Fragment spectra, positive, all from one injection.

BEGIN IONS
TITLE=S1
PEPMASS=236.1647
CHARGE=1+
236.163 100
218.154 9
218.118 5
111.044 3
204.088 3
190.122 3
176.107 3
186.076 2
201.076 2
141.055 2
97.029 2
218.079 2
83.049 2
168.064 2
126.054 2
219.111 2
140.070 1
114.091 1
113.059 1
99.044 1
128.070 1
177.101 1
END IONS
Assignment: Precursor loses H2O to 218.154, C2H6O to 190.122. Small ions: 111.044 C6H7O2+, 97.029 C5H5O2+, 83.049 C5H7O+. RT 1.1 min.

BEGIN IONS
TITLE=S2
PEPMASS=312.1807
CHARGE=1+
312.181 100 C16H26NO5+ (precursor)
294.171 11 C16H24NO4+
295.128 8
294.207 7
252.159 5 C14H22NO3+
97.029 4 C5H5O2+
266.138 4 C14H20NO4+
85.029 4 C4H5O2+
84.081 4 C5H10N+
250.181 3 C15H24NO2+
127.040 3 C6H7O3+
294.139 3
87.044 3 C4H7O2+
95.086 3 C7H11+
119.086 3 C9H11+
133.050 3 C5H9O4+
277.118 3
276.160 3 C16H22NO3+
115.039 2 C5H7O3+
138.128 2 C9H16N+
135.080 2 C9H11O+
113.060 2 C6H9O2+
END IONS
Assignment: Best ion formula, uncertain: C16H26NO5+. (p = 0.70). RT 0.7 min.

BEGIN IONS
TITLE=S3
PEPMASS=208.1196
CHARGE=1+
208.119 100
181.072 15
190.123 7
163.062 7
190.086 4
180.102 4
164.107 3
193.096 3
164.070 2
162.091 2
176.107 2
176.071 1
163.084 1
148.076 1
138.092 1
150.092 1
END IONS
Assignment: Best ion formula, uncertain: C9H14N5O+. The call may need more than this one scan. RT 3.3 min.

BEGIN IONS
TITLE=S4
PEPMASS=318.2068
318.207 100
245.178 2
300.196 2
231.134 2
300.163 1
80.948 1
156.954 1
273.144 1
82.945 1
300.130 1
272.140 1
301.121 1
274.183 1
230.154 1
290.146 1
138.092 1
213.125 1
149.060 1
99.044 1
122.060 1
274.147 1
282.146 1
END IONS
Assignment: Best ion formula, uncertain: C19H28NO3+. RT 0.8 min.

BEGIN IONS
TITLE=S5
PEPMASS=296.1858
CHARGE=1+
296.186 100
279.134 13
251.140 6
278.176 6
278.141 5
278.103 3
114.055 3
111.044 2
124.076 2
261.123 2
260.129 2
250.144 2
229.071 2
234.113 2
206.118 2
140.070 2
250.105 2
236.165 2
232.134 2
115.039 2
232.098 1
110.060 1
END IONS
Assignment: The ion is C16H26NO4+. Another ion of the same compound would help confirm this. RT 2.7 min.

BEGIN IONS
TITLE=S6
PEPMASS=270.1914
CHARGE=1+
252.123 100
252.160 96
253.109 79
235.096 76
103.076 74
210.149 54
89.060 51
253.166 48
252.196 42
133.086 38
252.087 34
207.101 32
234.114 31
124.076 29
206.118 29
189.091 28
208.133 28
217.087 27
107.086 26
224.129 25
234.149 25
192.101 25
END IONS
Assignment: The ion is C11H28NO6+. A better scan would help confirm this. RT 3.2 min.

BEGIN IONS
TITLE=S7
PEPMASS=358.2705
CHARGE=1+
358.271 100 C18H36N3O4+ (precursor)
114.092 39 C6H12NO+
228.160 38 C12H22NO3+
245.186 27 C12H25N2O3+
103.039 24 C4H7O3+
341.244 16 C18H33N2O4+
89.060 13
227.176 13 C12H23N2O2+
133.086 11
323.113 9
340.260 9 C18H34N3O3+
132.102 8 C6H14NO2+
87.044 7 C4H7O2+
341.123 7
96.081 7 C6H10N+
209.165 6 C12H21N2O+
305.103 6
305.139 6
323.150 5
322.249 4 C18H32N3O2+
277.108 4
287.128 4
END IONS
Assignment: [M+H]+ of C18H35N3O4; best candidate, uncertain: 6-[6-(6-aminohexanoylamino)hexanoylamino]hexanoic acid, NCCCCCC(=O)NCCCCCC(=O)NCCCCCC(=O)O. (p = 0.68). RT 3.1 min.
Structure candidates for C18H35N3O4 [M+H]+, most likely first: 6-[6-(6-aminohexanoylamino)hexanoylamino]hexanoic acid, NCCCCCC(=O)NCCCCCC(=O)NCCCCCC(=O)O (68%) | other (32%)

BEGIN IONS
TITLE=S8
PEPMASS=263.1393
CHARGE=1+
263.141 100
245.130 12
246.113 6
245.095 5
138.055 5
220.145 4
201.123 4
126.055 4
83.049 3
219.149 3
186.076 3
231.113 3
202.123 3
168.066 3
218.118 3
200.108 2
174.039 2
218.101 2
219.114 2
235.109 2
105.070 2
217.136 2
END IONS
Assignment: Precursor loses NH3 to 246.113, CH4O to 231.113, CO2 to 219.149, CH3NO to 218.118. Small ions: 168.066 C8H10NO3+, 138.055 C7H8NO2+, 126.055 C6H8NO2+, 105.070 C8H9+, 83.049 C5H7O+. RT 1.4 min.

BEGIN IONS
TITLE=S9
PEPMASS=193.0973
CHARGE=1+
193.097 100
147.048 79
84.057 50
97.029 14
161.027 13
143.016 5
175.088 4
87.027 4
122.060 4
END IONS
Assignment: Best ion formula, uncertain: C10H13N2O2+. RT 1.0 min.

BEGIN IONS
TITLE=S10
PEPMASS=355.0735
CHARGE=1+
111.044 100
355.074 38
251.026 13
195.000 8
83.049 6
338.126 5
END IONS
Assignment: Ranked ion formulas (unconfirmed): C19H16O5P+, score 0.70; C20H16ClO4+, score 0.10. Top candidate: [M+H]+ of C19H15O5P. If C19H16O5P+: peaks explained: 111.044 C6H7O2+, 83.049 C5H7O+. RT 2.0 min.

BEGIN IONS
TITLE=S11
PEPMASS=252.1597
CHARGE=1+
252.160 100 C14H22NO3+ (precursor)
234.113 15
216.103 6
234.150 4 C14H20NO2+
206.118 4 C12H16NO2+
99.044 4 C5H7O2+
188.107 3 C12H14NO+
192.101 3 C11H14NO2+
234.078 3
143.070 3 C7H11O3+
111.044 3 C6H7O2+
235.110 3
207.112 2
83.049 2 C5H7O+
206.154 2 C13H20NO+
160.112 2 C11H14N+
105.070 2 C8H9+
190.122 2 C12H16NO+
160.076 2
160.097 2 C7H14NO3+
164.107 1 C10H14NO+
220.096 1
END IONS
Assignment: Best ion formula, uncertain: C14H22NO3+. (p = 0.88). RT 2.6 min.

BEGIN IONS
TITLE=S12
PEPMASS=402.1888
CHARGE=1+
184.074 100 C5H15NO4P+
104.107 12 C5H14NO+
370.163 12 C14H29NO8P+
86.097 10 C5H12N+
125.000 4 C2H6O4P+
END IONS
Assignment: Likely formula C15H32NO9P ([M+H]+, ion C15H33NO9P+). (p = 0.87). RT 2.2 min.

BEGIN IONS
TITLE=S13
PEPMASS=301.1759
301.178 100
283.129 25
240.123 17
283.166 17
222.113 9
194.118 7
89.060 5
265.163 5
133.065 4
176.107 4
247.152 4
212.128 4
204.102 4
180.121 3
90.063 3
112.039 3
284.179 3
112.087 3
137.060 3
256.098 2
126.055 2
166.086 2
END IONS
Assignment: Precursor loses H2O to 283.166. Small ions: 137.060 C8H9O2+, 126.055 C6H8NO2+, 112.087 C5H10N3+, 112.039 C5H6NO2+, 89.060 C4H9O2+. Possible markers: 89.060 (polyethylene glycol unit). RT 1.9 min.

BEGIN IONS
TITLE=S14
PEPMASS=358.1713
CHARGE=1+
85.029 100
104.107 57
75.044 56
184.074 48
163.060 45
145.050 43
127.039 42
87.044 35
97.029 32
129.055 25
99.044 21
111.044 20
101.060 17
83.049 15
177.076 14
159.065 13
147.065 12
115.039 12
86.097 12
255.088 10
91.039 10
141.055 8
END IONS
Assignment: Ranked ion formulas (unconfirmed): C13H28NO10+, score 0.88. If C13H28NO10+: fragments: 177.076 C7H13O5+, 163.060 C6H11O5+, 159.065 C7H11O4+, 147.065 C6H11O4+, 145.050 C6H9O4+, 141.055 C7H9O3+, 129.055 C6H9O3+, 127.039 C6H7O3+, 115.039 C5H7O3+, 111.044 C6H7O2+, 101.060 C5H9O2+, 99.044 C5H7O2+, 97.029 C5H5O2+, 91.039 C3H7O3+, 87.044 C4H7O2+, 85.029 C4H5O2+, 83.049 C5H7O+, 75.044 C3H7O2+. RT 0.9 min.

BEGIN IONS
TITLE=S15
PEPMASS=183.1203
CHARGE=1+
183.121 100 C11H19S+ (precursor)
127.058 60 C7H11S+
87.026 46 C4H7S+
113.964 20
124.076 12
101.042 10 C5H9S+
81.070 10 C6H9+
93.070 9 C7H9+
138.091 8
166.062 7
166.086 6
95.086 6 C7H11+
123.081 6
165.103 5
131.974 5
141.959 4
84.045 4
113.042 4 C6H9S+
137.060 4
165.091 3
95.049 3
123.044 3
END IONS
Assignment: Best ion formula, uncertain: C11H19S+. (p = 0.76). RT 2.3 min.

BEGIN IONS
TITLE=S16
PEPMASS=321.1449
321.145 100 C16H21N2O5+ (precursor)
303.134 41 C16H19N2O4+
289.119 17 C15H17N2O4+
275.138 11 C15H19N2O3+
304.119 10 C16H18NO5+
243.115 9
261.125 8
303.170 8
164.071 6 C9H10NO2+
285.122 6
258.113 5 C15H16NO3+
303.097 5
276.123 5 C15H18NO4+
136.076 4 C8H10NO+
124.076 4 C7H10NO+
289.155 4
259.143 4
277.155 4 C15H21N2O3+
204.102 4 C12H14NO2+
99.044 4 C5H7O2+
83.049 4 C5H7O+
173.096 4 C12H13O+
END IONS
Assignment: Best ion formula, uncertain: C16H21N2O5+. (p = 0.68). RT 3.3 min.

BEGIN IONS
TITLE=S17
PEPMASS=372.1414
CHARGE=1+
104.107 100 C5H14NO+
184.074 89 C5H15NO4P+
372.143 29 C13H27NO9P+ (precursor)
85.029 21 C4H5O2+
86.097 18 C5H12N+
141.018 17 C6H5O4+
75.044 16 C3H7O2+
99.044 11 C5H7O2+
87.044 11 C4H7O2+
111.044 10 C6H7O2+
177.076 10 C7H13O5+
159.065 9 C7H11O4+
127.039 9 C6H7O3+
97.029 8 C5H5O2+
125.000 8 C2H6O4P+
354.132 7 C13H25NO8P+
83.049 7 C5H7O+
101.060 6 C5H9O2+
145.050 6 C6H9O4+
129.055 5 C6H9O3+
143.071 5 C7H11O3+
115.039 5 C5H7O3+
END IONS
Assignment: Likely formula C13H26NO9P ([M+H]+, ion C13H27NO9P+). Likely class: Glycerophospholipids. (p = 0.92). RT 1.0 min.

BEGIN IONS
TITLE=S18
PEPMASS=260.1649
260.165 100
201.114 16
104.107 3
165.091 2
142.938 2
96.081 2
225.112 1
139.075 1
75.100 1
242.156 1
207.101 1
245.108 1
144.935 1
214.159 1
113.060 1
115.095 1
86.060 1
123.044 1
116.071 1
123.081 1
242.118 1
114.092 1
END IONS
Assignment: Best ion formula, uncertain: C16H22NO2+. RT 0.8 min.

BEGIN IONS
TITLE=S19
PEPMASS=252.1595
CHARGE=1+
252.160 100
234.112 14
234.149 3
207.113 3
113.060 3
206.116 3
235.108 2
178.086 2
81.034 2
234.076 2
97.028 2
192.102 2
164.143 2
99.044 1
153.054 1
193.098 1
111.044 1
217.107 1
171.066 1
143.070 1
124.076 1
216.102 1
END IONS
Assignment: The ion is C14H22NO3+. RT 1.8 min.

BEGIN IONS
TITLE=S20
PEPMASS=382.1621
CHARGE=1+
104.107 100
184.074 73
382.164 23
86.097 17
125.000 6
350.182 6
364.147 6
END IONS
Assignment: Small ions: 104.107 C5H14NO+, 86.097 C5H12N+. Possible markers: 104.107 (choline). Ranked ion formulas (unconfirmed): C15H29NO8P+, score 0.23. RT 2.2 min.

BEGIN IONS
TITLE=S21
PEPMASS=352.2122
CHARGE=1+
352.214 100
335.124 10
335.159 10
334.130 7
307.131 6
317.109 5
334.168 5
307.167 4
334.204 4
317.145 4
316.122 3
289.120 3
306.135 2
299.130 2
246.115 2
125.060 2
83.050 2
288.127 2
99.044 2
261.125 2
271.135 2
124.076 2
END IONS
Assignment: Best ion formula, uncertain: C19H30NO5+. RT 3.0 min.

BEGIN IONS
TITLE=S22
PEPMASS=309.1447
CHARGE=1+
309.146 100 C15H21N2O5+ (precursor)
291.134 34 C15H19N2O4+
291.101 11
126.022 11
184.097 10 C9H14NO3+
292.121 9
273.124 9 C15H17N2O3+
124.076 7 C7H10NO+
263.139 6 C14H19N2O3+
147.091 5 C9H11N2+
247.145 5 C14H19N2O2+
210.080 5 C13H10N2O+•
245.130 5
246.112 5 C14H16NO3+
142.087 5 C7H12NO2+
249.125 5
264.125 4
274.106 4
223.039 4
263.106 4
247.108 3 C13H15N2O3+
81.070 3 C6H9+
END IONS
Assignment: Best ion formula, uncertain: C15H21N2O5+. (p = 0.66). RT 2.3 min.

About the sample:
Source given for the study: Ocean Environmental Samples
MS platform: Q Exactive
Run details: method: Q Exactive
Study: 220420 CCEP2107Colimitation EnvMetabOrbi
